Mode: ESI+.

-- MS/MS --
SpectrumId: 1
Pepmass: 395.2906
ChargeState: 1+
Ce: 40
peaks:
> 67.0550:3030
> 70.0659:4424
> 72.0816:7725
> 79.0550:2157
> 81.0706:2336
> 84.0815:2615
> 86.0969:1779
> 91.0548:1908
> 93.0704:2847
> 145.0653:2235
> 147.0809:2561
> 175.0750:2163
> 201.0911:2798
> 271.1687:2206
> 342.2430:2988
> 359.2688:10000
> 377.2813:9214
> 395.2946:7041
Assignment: Losses from the precursor: H2O to 377.2813. Small ions: 93.0704 C7H9+, 91.0548 C7H7+, 86.0969 C5H12N+, 84.0815 C5H10N+, 81.0706 C6H9+, 79.0550 C6H7+, 72.0816 C4H10N+, 70.0659 C4H8N+, 67.0550 C5H7+. Retention time: 3.6 min.

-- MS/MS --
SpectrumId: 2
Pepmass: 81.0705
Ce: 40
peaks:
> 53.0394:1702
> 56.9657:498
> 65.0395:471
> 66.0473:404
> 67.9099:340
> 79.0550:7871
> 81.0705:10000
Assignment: Composition C6H9+; not identified further. Retention time: 3.6 min.

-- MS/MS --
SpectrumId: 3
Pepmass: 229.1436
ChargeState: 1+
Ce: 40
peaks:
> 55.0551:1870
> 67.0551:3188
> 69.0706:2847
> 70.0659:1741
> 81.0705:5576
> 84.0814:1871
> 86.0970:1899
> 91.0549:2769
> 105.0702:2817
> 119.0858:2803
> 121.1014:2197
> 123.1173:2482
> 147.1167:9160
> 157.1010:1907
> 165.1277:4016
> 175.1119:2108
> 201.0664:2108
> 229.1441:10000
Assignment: Losses from the precursor: 3 H2O to 175.1119, CH2O2 + H2O to 165.1277. Small ions: 123.1173 C9H15+, 121.1014 C9H13+, 86.0970 C5H12N+, 84.0814 C5H10N+, 81.0705 C6H9+, 70.0659 C4H8N+, 69.0706 C5H9+, 67.0551 C5H7+, 55.0551 C4H7+. Retention time: 3.5 min.

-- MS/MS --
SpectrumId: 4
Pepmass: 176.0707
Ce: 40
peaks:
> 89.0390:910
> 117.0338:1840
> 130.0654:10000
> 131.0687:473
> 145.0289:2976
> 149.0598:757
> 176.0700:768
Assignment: Tentatively Indole-3-acetic acid, O=C(O)Cc1c[nH]c2ccccc12 (C10H9NO2, [M+H]+). Class: Indoles and derivatives. Retention time: 3.7 min.
Annotated peaks: 176.0700: C10H10NO2+ precursor; 149.0598: C9H9O2+ (HCN lost); 145.0289: C9H5O2+ (CH5N lost); 130.0654: C9H8N+ (CH2O2 lost); 117.0338: C8H5O+ (C2H5NO lost); 89.0390: C7H5+ (C3H5NO2 lost)
Possible structures for C10H9NO2 [M+H]+ (probability): Indole-3-acetic acid, O=C(O)Cc1c[nH]c2ccccc12 0.64; other 0.36

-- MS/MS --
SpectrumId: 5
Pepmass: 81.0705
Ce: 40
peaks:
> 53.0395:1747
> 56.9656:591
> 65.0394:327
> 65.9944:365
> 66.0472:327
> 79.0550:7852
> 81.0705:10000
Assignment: Composition C6H9+; not identified further. Retention time: 3.5 min.

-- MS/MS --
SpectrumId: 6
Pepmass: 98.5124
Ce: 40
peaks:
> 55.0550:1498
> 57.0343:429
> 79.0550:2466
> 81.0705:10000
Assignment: Unknown. The spectrum may be mixed. Retention time: 3.6 min.

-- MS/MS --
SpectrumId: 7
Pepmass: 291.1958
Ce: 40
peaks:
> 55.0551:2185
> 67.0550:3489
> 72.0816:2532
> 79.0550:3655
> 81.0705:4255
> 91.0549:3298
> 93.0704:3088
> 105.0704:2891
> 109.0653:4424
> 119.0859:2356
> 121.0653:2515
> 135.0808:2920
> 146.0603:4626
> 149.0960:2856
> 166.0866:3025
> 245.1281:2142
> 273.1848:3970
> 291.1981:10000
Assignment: Small ions: 121.0653 C8H9O+, 119.0859 C9H11+, 109.0653 C7H9O+, 105.0704 C8H9+, 93.0704 C7H9+, 91.0549 C7H7+, 81.0705 C6H9+, 79.0550 C6H7+, 72.0816 C4H10N+, 67.0550 C5H7+, 55.0551 C4H7+. Retention time: 3.4 min.

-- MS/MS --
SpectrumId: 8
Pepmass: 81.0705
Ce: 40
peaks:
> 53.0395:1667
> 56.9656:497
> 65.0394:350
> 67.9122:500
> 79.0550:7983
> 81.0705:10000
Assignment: Composition C6H9+; not identified further. Retention time: 3.7 min.

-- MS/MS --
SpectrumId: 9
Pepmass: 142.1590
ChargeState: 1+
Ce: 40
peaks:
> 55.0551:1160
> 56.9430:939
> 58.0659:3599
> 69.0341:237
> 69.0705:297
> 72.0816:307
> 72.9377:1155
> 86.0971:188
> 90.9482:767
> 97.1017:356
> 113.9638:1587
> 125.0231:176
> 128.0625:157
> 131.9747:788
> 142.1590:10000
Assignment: Composition C9H20N+; not identified further. Retention time: 3.6 min.

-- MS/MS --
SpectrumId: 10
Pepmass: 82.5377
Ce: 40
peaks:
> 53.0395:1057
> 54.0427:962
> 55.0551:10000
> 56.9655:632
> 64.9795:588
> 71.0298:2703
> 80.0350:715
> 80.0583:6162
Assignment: Not annotated. Retention time: 3.5 min.

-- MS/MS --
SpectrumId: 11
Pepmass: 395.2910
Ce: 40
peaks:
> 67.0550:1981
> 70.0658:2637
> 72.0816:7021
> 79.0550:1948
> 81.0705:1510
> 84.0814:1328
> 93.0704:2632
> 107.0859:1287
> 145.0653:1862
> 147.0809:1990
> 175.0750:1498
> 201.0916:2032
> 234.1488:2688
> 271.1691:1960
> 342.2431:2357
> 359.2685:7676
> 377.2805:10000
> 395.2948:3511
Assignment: Ion C22H39N2O4+, likely [M+H]+ of C22H38N2O4; structure open. Retention time: 3.5 min.
Annotated peaks: 395.2948: C22H39N2O4+ precursor; 377.2805: C22H37N2O3+ (H2O lost); 342.2431: C22H32NO2+ (2 H2O + NH3 lost); 234.1488: C14H20NO2+ (C8H19NO2 lost); 201.0916: C13H13O2+ (C9H26N2O2 lost); 147.0809: C10H11O+; 145.0653: C10H9O+; 107.0859: C8H11+; 93.0704: C7H9+; 84.0814: C5H10N+; 81.0705: C6H9+; 79.0550: C6H7+; 72.0816: C4H10N+; 70.0658: C4H8N+; 67.0550: C5H7+

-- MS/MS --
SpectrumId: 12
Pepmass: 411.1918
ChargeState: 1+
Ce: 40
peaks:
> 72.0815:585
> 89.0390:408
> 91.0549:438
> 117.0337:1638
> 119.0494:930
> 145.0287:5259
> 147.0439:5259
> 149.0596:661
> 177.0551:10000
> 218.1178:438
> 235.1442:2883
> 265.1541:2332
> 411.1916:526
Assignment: Likely COc1cc(C=CC(=O)NCCCCNC(=O)C=Cc2ccc(O)cc2)ccc1O (C23H26N2O5, [M+H]+). Retention time: 3.6 min.
Annotated peaks: 411.1916: C23H27N2O5+ precursor; 235.1442: C13H19N2O2+ (C10H8O3 lost); 218.1178: C13H16NO2+ (C10H11NO3 lost); 177.0551: C10H9O3+ feruloyl acylium; 149.0596: C9H9O2+; 147.0439: C9H7O2+ coumaroyl acylium; 145.0287: C9H5O2+; 119.0494: C8H7O+; 117.0337: C8H5O+; 91.0549: C7H7+ benzyl/tropylium; 89.0390: C7H5+; 72.0815: C4H10N+
Possible structures for C23H26N2O5 [M+H]+ (probability): COc1cc(C=CC(=O)NCCCCNC(=O)C=Cc2ccc(O)cc2)ccc1O 0.73; Coumaroyl feruloylputrescine, COc1cc(C=CC(=O)N(CCCCN)C(=O)C=Cc2ccc(O)cc2)ccc1O 0.04; other 0.23

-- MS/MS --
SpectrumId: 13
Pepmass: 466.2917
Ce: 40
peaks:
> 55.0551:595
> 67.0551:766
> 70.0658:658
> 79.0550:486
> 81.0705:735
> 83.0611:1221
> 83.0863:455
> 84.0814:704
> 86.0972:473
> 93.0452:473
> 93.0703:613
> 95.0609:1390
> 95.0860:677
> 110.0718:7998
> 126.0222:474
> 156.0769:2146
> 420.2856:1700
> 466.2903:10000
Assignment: Ion C24H40N3O6+, likely [M+H]+ of C24H39N3O6; structure open. Retention time: 3.4 min.
Annotated peaks: 466.2903: C24H40N3O6+ precursor; 420.2856: C23H38N3O4+ (CH2O2 lost); 156.0769: C6H10N3O2+; 110.0718: C5H8N3+; 95.0860: C7H11+; 95.0609: C5H7N2+; 93.0703: C7H9+; 93.0452: C5H5N2+; 86.0972: C5H12N+; 84.0814: C5H10N+; 83.0863: C6H11+; 83.0611: C4H7N2+; 81.0705: C6H9+; 79.0550: C6H7+; 70.0658: C4H8N+; 67.0551: C5H7+; 55.0551: C4H7+

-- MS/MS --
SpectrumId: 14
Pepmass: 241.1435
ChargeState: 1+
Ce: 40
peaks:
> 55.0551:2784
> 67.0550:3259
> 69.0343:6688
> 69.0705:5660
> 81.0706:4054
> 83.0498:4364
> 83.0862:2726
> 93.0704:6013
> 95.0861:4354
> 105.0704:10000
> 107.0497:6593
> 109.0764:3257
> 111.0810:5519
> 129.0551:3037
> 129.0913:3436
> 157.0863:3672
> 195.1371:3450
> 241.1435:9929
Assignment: Losses from the precursor: C6H10O4 to 95.0861. Small ions: 129.0551 C6H9O3+, 111.0810 C7H11O+, 109.0764 C6H9N2+, 107.0497 C7H7O+, 105.0704 C8H9+, 95.0861 C7H11+, 93.0704 C7H9+, 83.0862 C6H11+, 83.0498 C5H7O+, 81.0706 C6H9+, 69.0705 C5H9+, 69.0343 C4H5O+, 67.0550 C5H7+, 55.0551 C4H7+. Retention time: 3.4 min.

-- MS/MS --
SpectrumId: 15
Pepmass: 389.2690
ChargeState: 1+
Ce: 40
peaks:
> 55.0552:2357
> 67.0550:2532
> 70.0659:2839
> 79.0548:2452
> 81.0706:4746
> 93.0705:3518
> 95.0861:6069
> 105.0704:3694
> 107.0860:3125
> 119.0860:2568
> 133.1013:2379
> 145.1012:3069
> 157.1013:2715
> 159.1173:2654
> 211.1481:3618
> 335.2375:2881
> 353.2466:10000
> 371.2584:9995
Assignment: Losses from the precursor: H2O to 371.2584, 3 H2O to 335.2375. Small ions: 159.1173 C12H15+, 157.1013 C12H13+, 145.1012 C11H13+, 133.1013 C10H13+, 119.0860 C9H11+, 107.0860 C8H11+, 105.0704 C8H9+, 95.0861 C7H11+, 93.0705 C7H9+, 81.0706 C6H9+, 79.0548 C6H7+, 70.0659 C4H8N+, 67.0550 C5H7+, 55.0552 C4H7+. Retention time: 3.6 min.

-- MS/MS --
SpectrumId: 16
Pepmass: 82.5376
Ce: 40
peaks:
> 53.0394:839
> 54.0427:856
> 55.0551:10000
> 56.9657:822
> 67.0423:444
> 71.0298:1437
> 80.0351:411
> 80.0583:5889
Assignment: No annotation. Retention time: 3.7 min.

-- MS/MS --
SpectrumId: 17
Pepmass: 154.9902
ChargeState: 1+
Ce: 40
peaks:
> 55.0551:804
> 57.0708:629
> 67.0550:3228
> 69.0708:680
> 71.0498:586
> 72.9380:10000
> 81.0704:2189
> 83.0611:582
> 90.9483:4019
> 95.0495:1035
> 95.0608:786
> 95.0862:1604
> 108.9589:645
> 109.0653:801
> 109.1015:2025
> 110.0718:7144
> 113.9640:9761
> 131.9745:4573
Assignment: Reads as iron adduct ion (FeC4H7N2O+). Retention time: 3.5 min.

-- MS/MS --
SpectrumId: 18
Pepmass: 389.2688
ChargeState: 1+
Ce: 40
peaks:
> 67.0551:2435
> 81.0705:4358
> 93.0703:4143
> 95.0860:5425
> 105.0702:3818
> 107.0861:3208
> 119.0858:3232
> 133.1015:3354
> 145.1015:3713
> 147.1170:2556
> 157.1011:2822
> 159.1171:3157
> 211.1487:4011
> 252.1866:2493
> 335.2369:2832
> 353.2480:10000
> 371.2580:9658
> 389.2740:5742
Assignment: Losses from the precursor: H2O to 371.2580, 2 H2O to 353.2480, 3 H2O to 335.2369. Small ions: 159.1171 C12H15+, 157.1011 C12H13+, 147.1170 C11H15+, 145.1015 C11H13+, 133.1015 C10H13+, 119.0858 C9H11+, 107.0861 C8H11+, 105.0702 C8H9+, 95.0860 C7H11+, 93.0703 C7H9+, 81.0705 C6H9+, 67.0551 C5H7+. Retention time: 3.7 min.

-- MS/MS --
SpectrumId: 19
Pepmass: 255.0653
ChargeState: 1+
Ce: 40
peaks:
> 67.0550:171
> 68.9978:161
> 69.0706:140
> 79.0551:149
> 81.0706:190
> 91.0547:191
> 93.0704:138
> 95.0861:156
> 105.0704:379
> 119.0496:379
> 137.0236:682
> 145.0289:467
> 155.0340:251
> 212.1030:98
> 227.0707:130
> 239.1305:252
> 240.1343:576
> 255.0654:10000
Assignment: Losses from the precursor: CO to 227.0707. Small ions: 95.0861 C7H11+, 91.0547 C7H7+, 81.0706 C6H9+, 79.0551 C6H7+, 69.0706 C5H9+, 67.0550 C5H7+. Retention time: 3.7 min.

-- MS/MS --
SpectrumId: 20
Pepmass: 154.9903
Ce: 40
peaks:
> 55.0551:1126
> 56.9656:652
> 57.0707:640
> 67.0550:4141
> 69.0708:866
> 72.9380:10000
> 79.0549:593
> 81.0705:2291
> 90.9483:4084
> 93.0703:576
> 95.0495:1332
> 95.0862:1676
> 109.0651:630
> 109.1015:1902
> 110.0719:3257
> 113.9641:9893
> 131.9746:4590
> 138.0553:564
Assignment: Reads as iron adduct ion (FeC4H7N2O+). Retention time: 3.4 min.

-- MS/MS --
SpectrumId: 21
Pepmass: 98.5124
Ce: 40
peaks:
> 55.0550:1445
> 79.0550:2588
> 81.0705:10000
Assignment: No confident match or formula. The spectrum may be mixed. Retention time: 3.5 min.

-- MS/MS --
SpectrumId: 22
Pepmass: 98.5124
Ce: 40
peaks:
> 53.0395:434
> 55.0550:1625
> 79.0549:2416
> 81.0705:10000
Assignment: No confident match or formula. The spectrum may be mixed. Retention time: 3.7 min.

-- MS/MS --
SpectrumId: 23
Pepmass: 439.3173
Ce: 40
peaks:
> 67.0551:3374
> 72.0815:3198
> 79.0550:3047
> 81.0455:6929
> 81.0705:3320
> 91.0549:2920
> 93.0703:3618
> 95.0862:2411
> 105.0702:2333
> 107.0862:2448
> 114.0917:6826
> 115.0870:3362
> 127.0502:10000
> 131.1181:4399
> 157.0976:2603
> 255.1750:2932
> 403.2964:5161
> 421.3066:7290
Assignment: Ion C24H43N2O5+, likely [M+H]+ of C24H42N2O5; structure open. Retention time: 3.7 min.
Annotated peaks: 421.3066: C24H41N2O4+ (H2O lost); 403.2964: C24H39N2O3+ (2 H2O lost); 157.0976: C7H13N2O2+; 131.1181: C6H15N2O+; 127.0502: C5H7N2O2+; 115.0870: C5H11N2O+; 114.0917: C6H12NO+; 107.0862: C8H11+; 105.0702: C8H9+; 95.0862: C7H11+; 93.0703: C7H9+; 91.0549: C7H7+; 81.0705: C6H9+; 81.0455: C4H5N2+; 79.0550: C6H7+; 72.0815: C4H10N+; 67.0551: C5H7+

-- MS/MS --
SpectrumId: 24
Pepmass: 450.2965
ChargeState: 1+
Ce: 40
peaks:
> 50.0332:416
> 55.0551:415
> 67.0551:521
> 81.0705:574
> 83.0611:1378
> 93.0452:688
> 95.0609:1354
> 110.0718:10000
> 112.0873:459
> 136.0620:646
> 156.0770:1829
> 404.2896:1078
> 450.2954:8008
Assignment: Ion C24H40N3O5+, likely [M+H]+ of C24H39N3O5; structure open. Class: Carboxylic acids and derivatives. Retention time: 3.5 min.
Annotated peaks: 450.2954: C24H40N3O5+ precursor; 156.0770: C6H10N3O2+; 112.0873: C5H10N3+; 110.0718: C5H8N3+; 95.0609: C5H7N2+; 93.0452: C5H5N2+; 83.0611: C4H7N2+; 81.0705: C6H9+; 67.0551: C5H7+; 55.0551: C4H7+

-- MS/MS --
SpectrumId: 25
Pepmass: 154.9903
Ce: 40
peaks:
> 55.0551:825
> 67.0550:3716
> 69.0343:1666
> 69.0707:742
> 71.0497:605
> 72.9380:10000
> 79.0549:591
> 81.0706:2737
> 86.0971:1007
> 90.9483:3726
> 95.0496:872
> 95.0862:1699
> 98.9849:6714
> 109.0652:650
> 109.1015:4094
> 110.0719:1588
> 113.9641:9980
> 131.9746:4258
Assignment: Likely inorganic or metal-containing ion. Retention time: 3.7 min.

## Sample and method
Source: Mus musculus
Mass spectrometer: ABI Sciex 5600 TripleTOF
Preparation in this study: Feces thawed on ice, homogenized in methanol/water (80:20), centrifuged, filtered; reversed-phase UPLC BEH C18 with ABI Sciex 5600 TripleTOF.
Material: Feces
Treatment: ovariectomy plus saline injection
Sample: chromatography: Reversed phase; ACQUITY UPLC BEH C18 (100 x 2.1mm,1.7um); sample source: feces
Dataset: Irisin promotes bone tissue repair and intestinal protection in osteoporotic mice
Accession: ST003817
